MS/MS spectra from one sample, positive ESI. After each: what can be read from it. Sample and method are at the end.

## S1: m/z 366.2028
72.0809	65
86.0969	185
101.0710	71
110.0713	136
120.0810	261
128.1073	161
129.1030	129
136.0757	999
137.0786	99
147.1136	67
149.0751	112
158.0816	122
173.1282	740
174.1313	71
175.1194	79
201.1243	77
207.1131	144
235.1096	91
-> Assigned ions: 173.1282 C8H17N2O2+, 136.0757 C8H10NO+. Ion C18H28N3O5+, likely [M+H]+ of C18H27N3O5; structure open. (p = 0.96). RT = 179 s.
Chance of each structure for C18H27N3O5 [M+H]+: Ala-Tyr-Leu, CC(C)CC(NC(=O)C(Cc1ccc(O)cc1)NC(=O)C(C)N)C(=O)O 0.05; Ala-Tyr-Ile, CCC(C)C(NC(=O)C(Cc1ccc(O)cc1)NC(=O)C(C)N)C(=O)O 0.04; Tyr-Ala-Leu, CC(C)CC(NC(=O)C(C)NC(=O)C(N)Cc1ccc(O)cc1)C(=O)O 0.04; none of these 0.87

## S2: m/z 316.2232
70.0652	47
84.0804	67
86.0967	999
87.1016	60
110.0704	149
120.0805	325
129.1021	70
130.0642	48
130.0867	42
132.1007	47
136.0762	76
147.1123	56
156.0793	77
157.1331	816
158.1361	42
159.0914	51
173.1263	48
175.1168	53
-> Tentative composition C15H30N3O4+. (p = 0.82). RT = 187 s

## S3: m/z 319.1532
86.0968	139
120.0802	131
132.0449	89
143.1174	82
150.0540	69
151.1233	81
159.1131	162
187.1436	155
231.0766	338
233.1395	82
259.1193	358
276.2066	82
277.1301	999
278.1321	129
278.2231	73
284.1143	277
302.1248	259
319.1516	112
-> By mass alone: 151.1233 C9H15N2+, 120.0802 C8H10N+, 86.0968 C5H12N+. Ranked ion formulas (unconfirmed): C14H24KN4O2+ 0.10. RT = 158 s

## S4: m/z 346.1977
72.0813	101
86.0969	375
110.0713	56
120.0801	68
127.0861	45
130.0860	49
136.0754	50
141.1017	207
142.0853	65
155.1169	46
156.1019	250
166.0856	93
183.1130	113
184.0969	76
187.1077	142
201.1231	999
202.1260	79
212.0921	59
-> Main product ions: 201.1231 C9H17N2O3+, 156.1019 C8H14NO2+, 86.0969 C5H12N+. Ion C15H28N3O6+, likely [M+H]+ of C15H27N3O6; structure open. (p = 0.96). RT = 170 s.
Chance of each structure for C15H27N3O6 [M+H]+: Asp-Ile-Val, CCC(C)C(NC(=O)C(N)CC(=O)O)C(=O)NC(C(=O)O)C(C)C 0.15; Asp-Leu-Val, CC(C)CC(NC(=O)C(N)CC(=O)O)C(=O)NC(C(=O)O)C(C)C 0.12; none of these 0.73

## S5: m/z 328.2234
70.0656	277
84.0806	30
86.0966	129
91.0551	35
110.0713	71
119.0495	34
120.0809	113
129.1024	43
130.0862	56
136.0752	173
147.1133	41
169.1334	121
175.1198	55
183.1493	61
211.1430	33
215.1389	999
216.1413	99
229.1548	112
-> Assigned ions: 215.1389 C10H19N2O3+, 136.0752 C8H10NO+, 86.0966 C5H12N+, 70.0656 C4H8N+. [M+H]+ of C16H29N3O4; a weak lead is Ile-Pro-Val, CCC(C)C(N)C(=O)N1CCCC1C(=O)NC(C(=O)O)C(C)C or something close to it. (p = 0.52). RT = 177 s.
Chance of each structure for C16H29N3O4 [M+H]+: Leu-Pro-Val, CC(C)CC(N)C(=O)N1CCCC1C(=O)NC(C(=O)O)C(C)C 0.27; Ile-Pro-Val, CCC(C)C(N)C(=O)N1CCCC1C(=O)NC(C(=O)O)C(C)C 0.23; none of these 0.50

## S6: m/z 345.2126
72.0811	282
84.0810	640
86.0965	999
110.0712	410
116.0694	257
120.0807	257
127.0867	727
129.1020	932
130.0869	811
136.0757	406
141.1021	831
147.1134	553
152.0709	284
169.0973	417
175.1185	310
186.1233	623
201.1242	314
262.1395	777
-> Main product ions: 262.1395 C10H20N3O5+, 141.1021 C7H13N2O+, 130.0869 C6H12NO2+, 129.1020 C6H13N2O+, 127.0867 C6H11N2O+, 86.0965 C5H12N+. Tentative composition C15H29N4O5+. (p = 0.54). RT = 157 s

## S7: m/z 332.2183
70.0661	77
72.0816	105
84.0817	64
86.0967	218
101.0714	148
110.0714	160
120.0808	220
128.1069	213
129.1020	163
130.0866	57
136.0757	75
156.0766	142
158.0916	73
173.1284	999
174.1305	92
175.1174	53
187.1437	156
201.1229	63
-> Fragments: 173.1284 C8H17N2O2+, 120.0808 C8H10N+. Ion C15H30N3O5+, likely [M+H]+ of C15H29N3O5; structure open. (p = 0.97). RT = 164 s.
Chance of each structure for C15H29N3O5 [M+H]+: Thr-Val-Ile, CCC(C)C(NC(=O)C(NC(=O)C(N)C(C)O)C(C)C)C(=O)O 0.19; Thr-Val-Leu, CC(C)CC(NC(=O)C(NC(=O)C(N)C(C)O)C(C)C)C(=O)O 0.17; none of these 0.64

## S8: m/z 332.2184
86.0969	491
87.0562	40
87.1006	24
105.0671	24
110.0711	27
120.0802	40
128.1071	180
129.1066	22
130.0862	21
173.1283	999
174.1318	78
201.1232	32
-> Main product ions: 173.1283 C8H17N2O2+, 128.1071 C7H14NO+, 86.0969 C5H12N+. [M+H]+ of C15H29N3O5; a weak lead is Ser-Ile-Leu, CCC(C)C(NC(=O)C(N)CO)C(=O)NC(CC(C)C)C(=O)O or something close to it. Class: Carboxylic acids and derivatives. (p = 0.51). RT = 188 s.
Chance of each structure for C15H29N3O5 [M+H]+: Ser-Ile-Ile, CCC(C)C(NC(=O)C(NC(=O)C(N)CO)C(C)CC)C(=O)O 0.16; Ser-Ile-Leu, CCC(C)C(NC(=O)C(N)CO)C(=O)NC(CC(C)C)C(=O)O 0.10; Ser-Leu-Leu, CC(C)CC(NC(=O)C(CC(C)C)NC(=O)C(N)CO)C(=O)O 0.04; Ser-Leu-Ile, CCC(C)C(NC(=O)C(CC(C)C)NC(=O)C(N)CO)C(=O)O 0.04; none of these 0.66

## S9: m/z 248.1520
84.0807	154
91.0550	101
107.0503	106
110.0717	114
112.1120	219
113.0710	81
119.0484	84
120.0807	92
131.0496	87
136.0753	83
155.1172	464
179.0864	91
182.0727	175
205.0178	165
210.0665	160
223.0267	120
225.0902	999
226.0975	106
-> By mass alone: 113.0710 C5H9N2O+, 112.1120 C7H14N+, 84.0807 C5H10N+. RT = 185 s

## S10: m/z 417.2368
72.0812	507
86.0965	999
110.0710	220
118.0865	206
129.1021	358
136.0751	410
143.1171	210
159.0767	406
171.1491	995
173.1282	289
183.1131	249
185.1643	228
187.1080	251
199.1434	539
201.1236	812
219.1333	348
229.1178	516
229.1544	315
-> By mass alone: 171.1491 C9H19N2O+, 86.0965 C5H12N+, 72.0812 C4H10N+. Ranked ion formulas (unconfirmed): C23H33N2O5+ 0.14. RT = 158 s

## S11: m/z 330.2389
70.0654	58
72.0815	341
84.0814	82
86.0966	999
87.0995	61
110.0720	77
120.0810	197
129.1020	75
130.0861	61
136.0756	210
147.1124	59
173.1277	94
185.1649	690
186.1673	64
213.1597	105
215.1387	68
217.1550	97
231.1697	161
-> Peaks explained: 185.1649 C10H21N2O+, 136.0756 C8H10NO+, 86.0966 C5H12N+, 72.0815 C4H10N+. Ion C16H32N3O4+, likely [M+H]+ of C16H31N3O4; structure open. (p = 0.96). RT = 179 s.
Chance of each structure for C16H31N3O4 [M+H]+: Leu-Val-Val, CC(C)CC(N)C(=O)NC(C(=O)NC(C(=O)O)C(C)C)C(C)C 0.11; Ile-Val-Val, CCC(C)C(N)C(=O)NC(C(=O)NC(C(=O)O)C(C)C)C(C)C 0.05; Val-Ile-Val, CCC(C)C(NC(=O)C(N)C(C)C)C(=O)NC(C(=O)O)C(C)C 0.05; Val-Leu-Val, CC(C)CC(NC(=O)C(N)C(C)C)C(=O)NC(C(=O)O)C(C)C 0.03; none of these 0.76

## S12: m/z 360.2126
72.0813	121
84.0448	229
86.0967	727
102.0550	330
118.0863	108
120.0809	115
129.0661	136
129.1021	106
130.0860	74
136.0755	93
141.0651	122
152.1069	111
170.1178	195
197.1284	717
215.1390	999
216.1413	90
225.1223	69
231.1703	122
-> Losses from the precursor: C5H7NO3 to 231.1703. Peaks explained: 215.1390 C10H19N2O3+, 197.1284 C10H17N2O2+, 86.0967 C5H12N+. [M+H]+ of C16H29N3O6; a weak lead is Glu-Ile-Val, CCC(C)C(NC(=O)C(N)CCC(=O)O)C(=O)NC(C(=O)O)C(C)C or something close to it. Class: Polypeptides. (p = 0.51). RT = 166 s.
Chance of each structure for C16H29N3O6 [M+H]+: Glu-Ile-Val, CCC(C)C(NC(=O)C(N)CCC(=O)O)C(=O)NC(C(=O)O)C(C)C 0.34; Glu-Leu-Val, CC(C)CC(NC(=O)C(N)CCC(=O)O)C(=O)NC(C(=O)O)C(C)C 0.09; none of these 0.57

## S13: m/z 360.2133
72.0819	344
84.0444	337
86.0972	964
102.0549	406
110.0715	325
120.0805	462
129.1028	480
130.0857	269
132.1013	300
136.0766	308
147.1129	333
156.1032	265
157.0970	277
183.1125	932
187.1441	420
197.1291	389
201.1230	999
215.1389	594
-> Fragment formulas: 201.1230 C9H17N2O3+, 183.1125 C9H15N2O2+, 86.0972 C5H12N+. [M+H]+ of C16H29N3O6; a weak lead is Glu-Val-Leu, CC(C)CC(NC(=O)C(NC(=O)C(N)CCC(=O)O)C(C)C)C(=O)O or something close to it. (p = 0.51). RT = 164 s.
Chance of each structure for C16H29N3O6 [M+H]+: Glu-Val-Leu, CC(C)CC(NC(=O)C(NC(=O)C(N)CCC(=O)O)C(C)C)C(=O)O 0.11; Glu-Leu-Val, CC(C)CC(NC(=O)C(N)CCC(=O)O)C(=O)NC(C(=O)O)C(C)C 0.09; Glu-Val-Ile, CCC(C)C(NC(=O)C(NC(=O)C(N)CCC(=O)O)C(C)C)C(=O)O 0.04; Glu-Ile-Val, CCC(C)C(NC(=O)C(N)CCC(=O)O)C(=O)NC(C(=O)O)C(C)C 0.04; none of these 0.72

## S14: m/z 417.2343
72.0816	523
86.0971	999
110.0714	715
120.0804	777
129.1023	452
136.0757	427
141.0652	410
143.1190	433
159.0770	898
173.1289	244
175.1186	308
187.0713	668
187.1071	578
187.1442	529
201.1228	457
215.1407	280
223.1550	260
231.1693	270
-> By mass alone: 129.1023 C6H13N2O+, 120.0804 C8H10N+, 86.0971 C5H12N+. Ranked ion formulas (unconfirmed): C18H33N4O7+ 0.10. RT = 175 s

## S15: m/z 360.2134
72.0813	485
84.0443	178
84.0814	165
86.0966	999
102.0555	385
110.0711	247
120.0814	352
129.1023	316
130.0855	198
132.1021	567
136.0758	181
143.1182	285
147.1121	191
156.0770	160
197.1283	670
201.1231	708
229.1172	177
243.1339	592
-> Main product ions: 243.1339 C11H19N2O4+, 201.1231 C9H17N2O3+, 197.1283 C10H17N2O2+, 132.1021 C6H14NO2+, 86.0966 C5H12N+, 72.0813 C4H10N+. [M+H]+ of C16H29N3O6; a weak lead is Glu-Leu-Val, CC(C)CC(NC(=O)C(N)CCC(=O)O)C(=O)NC(C(=O)O)C(C)C or something close to it. (p = 0.51). RT = 178 s.
Chance of each structure for C16H29N3O6 [M+H]+: Val-Glu-Leu, CC(C)CC(NC(=O)C(CCC(=O)O)NC(=O)C(N)C(C)C)C(=O)O 0.11; Glu-Leu-Val, CC(C)CC(NC(=O)C(N)CCC(=O)O)C(=O)NC(C(=O)O)C(C)C 0.06; Val-Glu-Ile, CCC(C)C(NC(=O)C(CCC(=O)O)NC(=O)C(N)C(C)C)C(=O)O 0.06; Glu-Val-Leu, CC(C)CC(NC(=O)C(NC(=O)C(N)CCC(=O)O)C(C)C)C(=O)O 0.04; Glu-Ile-Val, CCC(C)C(NC(=O)C(N)CCC(=O)O)C(=O)NC(C(=O)O)C(C)C 0.03; none of these 0.70

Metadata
Organism or sample type: Mus musculus
MS platform: maXis
Preparation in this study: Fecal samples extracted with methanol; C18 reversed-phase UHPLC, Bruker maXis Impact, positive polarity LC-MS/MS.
Method: C18 RP-UHPLC, positive mode, maXis Impact
Material: feces
Extract: methanol
Title: SEED Mouse Fecal
Keywords: mouse, fecal, SEED
MassIVE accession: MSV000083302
